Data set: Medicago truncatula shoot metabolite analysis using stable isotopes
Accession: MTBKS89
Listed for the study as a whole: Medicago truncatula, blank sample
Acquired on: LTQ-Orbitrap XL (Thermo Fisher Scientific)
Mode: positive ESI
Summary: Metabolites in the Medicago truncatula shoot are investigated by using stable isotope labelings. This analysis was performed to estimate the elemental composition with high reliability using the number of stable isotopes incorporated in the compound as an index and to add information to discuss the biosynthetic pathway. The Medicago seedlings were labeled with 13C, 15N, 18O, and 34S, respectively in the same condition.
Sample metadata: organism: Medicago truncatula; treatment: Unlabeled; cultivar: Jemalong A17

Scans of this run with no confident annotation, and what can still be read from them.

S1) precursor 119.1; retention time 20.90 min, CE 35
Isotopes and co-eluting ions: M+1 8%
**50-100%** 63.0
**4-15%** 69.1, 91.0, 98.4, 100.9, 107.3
Ion formula probably C6H15O2+. This spectrum alone may not be enough to confirm it.

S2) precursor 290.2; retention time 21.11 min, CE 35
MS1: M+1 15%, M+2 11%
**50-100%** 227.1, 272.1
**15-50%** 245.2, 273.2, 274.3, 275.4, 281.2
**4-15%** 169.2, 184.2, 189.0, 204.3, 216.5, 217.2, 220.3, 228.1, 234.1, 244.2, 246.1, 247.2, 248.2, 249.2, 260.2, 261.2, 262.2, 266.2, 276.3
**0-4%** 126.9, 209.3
Ion formula probably C14H28NO5+. This spectrum alone may not be enough to confirm it.

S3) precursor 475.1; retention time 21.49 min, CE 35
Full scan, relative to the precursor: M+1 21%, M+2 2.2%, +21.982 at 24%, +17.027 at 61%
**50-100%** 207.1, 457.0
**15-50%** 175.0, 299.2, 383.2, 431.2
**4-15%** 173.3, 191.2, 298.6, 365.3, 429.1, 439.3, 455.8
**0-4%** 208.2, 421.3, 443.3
Ion formula probably C20H27O13+. This spectrum alone may not be enough to confirm it.

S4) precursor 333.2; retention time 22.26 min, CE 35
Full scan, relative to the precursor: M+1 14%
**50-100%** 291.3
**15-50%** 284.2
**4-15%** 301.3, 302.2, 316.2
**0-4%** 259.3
Ion formula probably C19H25O5+. This spectrum alone may not be enough to confirm it.

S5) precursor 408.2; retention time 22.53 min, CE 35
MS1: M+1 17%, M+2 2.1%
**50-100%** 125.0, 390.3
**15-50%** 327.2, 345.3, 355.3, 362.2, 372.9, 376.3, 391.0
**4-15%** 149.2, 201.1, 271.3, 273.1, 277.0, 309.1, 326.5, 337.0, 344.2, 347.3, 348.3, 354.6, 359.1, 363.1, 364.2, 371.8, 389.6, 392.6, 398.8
Ion formula probably C17H30NO10+. This spectrum alone may not be enough to confirm it.

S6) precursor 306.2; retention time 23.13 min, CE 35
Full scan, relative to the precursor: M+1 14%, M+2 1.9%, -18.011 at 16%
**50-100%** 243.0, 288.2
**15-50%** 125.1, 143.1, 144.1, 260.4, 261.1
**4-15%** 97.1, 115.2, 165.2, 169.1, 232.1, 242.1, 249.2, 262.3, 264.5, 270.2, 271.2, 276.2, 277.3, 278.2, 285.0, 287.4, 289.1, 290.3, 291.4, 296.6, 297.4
Ion formula probably C14H28NO6+. This spectrum alone may not be enough to confirm it.

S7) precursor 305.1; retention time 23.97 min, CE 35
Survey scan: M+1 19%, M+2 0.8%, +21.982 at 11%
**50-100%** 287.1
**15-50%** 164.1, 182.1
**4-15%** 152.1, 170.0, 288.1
Ion formula probably C16H21N2O4+. This spectrum alone may not be enough to confirm it.
Chance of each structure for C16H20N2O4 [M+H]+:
Tomaymycin, CC=C1CC2C(OC)Nc3cc(O)c(OC)cc3C(=O)N2C1: 17%
not listed: 83%

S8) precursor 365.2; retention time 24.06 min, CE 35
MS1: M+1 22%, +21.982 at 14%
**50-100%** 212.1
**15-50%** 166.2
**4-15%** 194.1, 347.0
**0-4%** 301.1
Ion formula probably C18H25N2O6+. This spectrum alone may not be enough to confirm it.
